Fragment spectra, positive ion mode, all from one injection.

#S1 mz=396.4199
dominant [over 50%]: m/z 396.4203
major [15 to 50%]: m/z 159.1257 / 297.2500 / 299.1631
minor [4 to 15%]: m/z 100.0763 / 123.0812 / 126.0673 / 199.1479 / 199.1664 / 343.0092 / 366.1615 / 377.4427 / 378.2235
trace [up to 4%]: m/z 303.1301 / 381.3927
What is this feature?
Best ion formula, uncertain: C26H54NO+. This scan alone may not settle the call. RT 9.4 min.

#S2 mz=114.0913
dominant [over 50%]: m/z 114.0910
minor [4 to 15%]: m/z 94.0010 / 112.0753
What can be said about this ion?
Best ion formula, uncertain: C6H12NO+. This scan alone may not settle the call. RT 9.5 min.

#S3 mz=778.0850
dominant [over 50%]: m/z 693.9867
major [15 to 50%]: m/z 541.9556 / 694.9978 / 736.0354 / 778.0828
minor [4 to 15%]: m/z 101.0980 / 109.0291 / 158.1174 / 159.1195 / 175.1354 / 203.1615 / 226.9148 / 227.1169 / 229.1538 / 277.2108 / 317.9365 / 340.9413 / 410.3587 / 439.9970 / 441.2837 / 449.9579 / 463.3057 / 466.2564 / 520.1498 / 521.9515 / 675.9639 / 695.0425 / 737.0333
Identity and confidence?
Mass differences fit C3H6 to 736.0354. Fragments with one fitting formula: 109.0291 C6H5O2+. Formula: undetermined. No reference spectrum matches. RT 9.5 min.

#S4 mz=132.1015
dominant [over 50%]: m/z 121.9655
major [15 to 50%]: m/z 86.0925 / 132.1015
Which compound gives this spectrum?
Best ion formula, uncertain: C6H14NO2+. Much of the strong signal is not assigned to this ion. RT 9.5 min.

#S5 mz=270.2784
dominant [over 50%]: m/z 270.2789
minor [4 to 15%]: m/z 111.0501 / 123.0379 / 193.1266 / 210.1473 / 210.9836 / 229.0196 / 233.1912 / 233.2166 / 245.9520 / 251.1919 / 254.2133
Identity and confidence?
Best ion formula, uncertain: C17H36NO+. This scan alone may not settle the call. RT 9.7 min.

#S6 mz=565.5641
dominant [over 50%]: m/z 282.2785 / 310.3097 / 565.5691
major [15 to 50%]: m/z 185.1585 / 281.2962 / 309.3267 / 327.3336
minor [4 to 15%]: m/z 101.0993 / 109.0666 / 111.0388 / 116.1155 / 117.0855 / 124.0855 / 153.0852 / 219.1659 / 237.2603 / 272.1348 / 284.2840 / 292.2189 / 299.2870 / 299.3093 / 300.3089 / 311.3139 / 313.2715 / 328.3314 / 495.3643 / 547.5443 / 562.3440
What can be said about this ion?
Best ion formula, uncertain: C36H73N2O2+. RT 9.7 min.
Structure candidates for C36H72N2O2 [M+H]+, most likely first: N-[2-(hexadecanoylamino)ethyl]octadecanamide, CCCCCCCCCCCCCCCCCC(=O)NCCNC(=O)CCCCCCCCCCCCCCC 0.29; N-[4-(hexadecanoylamino)butyl]hexadecanamide, CCCCCCCCCCCCCCCC(=O)NCCCCNC(=O)CCCCCCCCCCCCCCC 0.09; not listed 0.62
Annotated peaks: 281.2962 C18H37N2+; 282.2785 C18H36NO+; 309.3267 C20H41N2+; 310.3097 C20H40NO+; 565.5691 C36H73N2O2+ precursor

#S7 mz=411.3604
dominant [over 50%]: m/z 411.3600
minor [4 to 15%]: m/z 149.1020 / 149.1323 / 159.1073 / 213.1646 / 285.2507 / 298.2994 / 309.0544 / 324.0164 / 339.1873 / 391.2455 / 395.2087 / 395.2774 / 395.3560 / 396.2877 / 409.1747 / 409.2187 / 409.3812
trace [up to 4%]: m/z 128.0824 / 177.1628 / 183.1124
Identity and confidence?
Best ion formula, uncertain: C29H47O+. This scan alone may not settle the call. RT 9.8 min.

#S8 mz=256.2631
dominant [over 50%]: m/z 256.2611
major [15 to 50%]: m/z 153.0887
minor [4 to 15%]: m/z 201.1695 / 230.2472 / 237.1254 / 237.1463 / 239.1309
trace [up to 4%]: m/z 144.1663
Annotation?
Best ion formula, uncertain: C16H34NO+. RT 9.8 min.

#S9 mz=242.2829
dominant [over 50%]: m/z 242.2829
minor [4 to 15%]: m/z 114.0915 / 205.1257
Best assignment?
Ion formula C16H36N+; adduct and structure open. This scan alone may not settle the call. RT 9.9 min.

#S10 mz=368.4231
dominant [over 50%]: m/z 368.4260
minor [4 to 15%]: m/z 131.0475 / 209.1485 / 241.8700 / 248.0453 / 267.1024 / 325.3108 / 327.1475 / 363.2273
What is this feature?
Best ion formula, uncertain: C25H54N+. This scan alone may not settle the call. RT 9.9 min.

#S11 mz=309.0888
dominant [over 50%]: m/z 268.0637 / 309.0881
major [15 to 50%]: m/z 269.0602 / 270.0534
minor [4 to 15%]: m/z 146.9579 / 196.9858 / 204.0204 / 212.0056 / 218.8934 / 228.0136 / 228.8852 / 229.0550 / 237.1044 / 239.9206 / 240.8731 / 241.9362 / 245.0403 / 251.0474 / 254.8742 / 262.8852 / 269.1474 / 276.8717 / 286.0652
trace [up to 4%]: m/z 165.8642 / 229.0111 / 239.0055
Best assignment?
Best ion formula, uncertain: C17H14ClN4+. RT 9.9 min.
Annotated peaks: 268.0637 C15H11ClN3+; 269.0602 C14H10ClN4+; 309.0881 C17H14ClN4+ precursor

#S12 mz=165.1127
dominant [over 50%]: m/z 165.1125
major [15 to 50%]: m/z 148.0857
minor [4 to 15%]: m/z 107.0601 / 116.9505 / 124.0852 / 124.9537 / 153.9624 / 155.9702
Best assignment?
Best ion formula, uncertain: C8H13N4+. This scan alone may not settle the call. RT 9.9 min.

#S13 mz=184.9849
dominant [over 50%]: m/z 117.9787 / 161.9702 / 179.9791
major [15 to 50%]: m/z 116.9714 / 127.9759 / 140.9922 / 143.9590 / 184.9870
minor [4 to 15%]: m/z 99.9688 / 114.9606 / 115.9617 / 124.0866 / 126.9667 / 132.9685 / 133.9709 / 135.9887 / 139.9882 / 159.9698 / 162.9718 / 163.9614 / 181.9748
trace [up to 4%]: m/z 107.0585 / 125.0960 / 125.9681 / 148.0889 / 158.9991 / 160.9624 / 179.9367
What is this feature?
Likely inorganic or metal-containing ion. RT 10.0 min.

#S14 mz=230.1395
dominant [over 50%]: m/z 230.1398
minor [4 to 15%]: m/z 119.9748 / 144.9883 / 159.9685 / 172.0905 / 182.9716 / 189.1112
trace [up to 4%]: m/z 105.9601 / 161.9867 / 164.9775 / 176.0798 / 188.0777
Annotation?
Best ion formula, uncertain: C12H16N5+. This ion alone may not settle the call. RT 10.0 min.

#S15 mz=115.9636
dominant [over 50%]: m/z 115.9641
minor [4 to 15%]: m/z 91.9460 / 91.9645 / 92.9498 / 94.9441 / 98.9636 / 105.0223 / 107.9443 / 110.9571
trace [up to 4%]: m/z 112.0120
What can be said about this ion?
Likely inorganic or metal-containing ion. This scan alone may not settle the call. RT 10.0 min.

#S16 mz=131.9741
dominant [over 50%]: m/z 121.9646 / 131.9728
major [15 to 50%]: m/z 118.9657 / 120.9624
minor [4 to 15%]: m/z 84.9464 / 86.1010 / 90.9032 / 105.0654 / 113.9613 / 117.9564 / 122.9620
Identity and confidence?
Likely inorganic or metal-containing ion. This scan alone may not settle the call. RT 10.0 min.

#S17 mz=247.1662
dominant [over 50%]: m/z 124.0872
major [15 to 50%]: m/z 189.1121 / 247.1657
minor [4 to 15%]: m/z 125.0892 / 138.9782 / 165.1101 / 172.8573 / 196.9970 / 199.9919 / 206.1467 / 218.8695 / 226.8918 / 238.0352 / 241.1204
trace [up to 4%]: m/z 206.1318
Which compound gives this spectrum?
Ion formula C12H19N6+; adduct and structure open. This scan alone may not settle the call. RT 10.0 min.
Annotated peaks: 124.0872 C6H10N3+; 189.1121 C10H13N4+; 247.1657 C12H19N6+ precursor

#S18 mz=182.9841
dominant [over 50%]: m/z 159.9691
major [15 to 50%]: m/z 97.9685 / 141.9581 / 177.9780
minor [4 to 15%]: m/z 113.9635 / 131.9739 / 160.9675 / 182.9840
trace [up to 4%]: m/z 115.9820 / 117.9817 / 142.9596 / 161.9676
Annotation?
Likely inorganic or metal-containing ion. RT 10.0 min.

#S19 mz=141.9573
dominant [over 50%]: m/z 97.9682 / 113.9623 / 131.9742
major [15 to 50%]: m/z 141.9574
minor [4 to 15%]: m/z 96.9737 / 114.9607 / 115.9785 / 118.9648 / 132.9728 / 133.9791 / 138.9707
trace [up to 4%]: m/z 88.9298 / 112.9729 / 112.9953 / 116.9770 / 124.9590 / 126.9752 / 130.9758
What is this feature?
Likely inorganic or metal-containing ion. RT 10.0 min.

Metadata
Mass spectrometer: maXis
This injection: run type: blank
Project: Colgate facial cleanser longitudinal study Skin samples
Tags: Facial cleanser, skin, temporal
Repository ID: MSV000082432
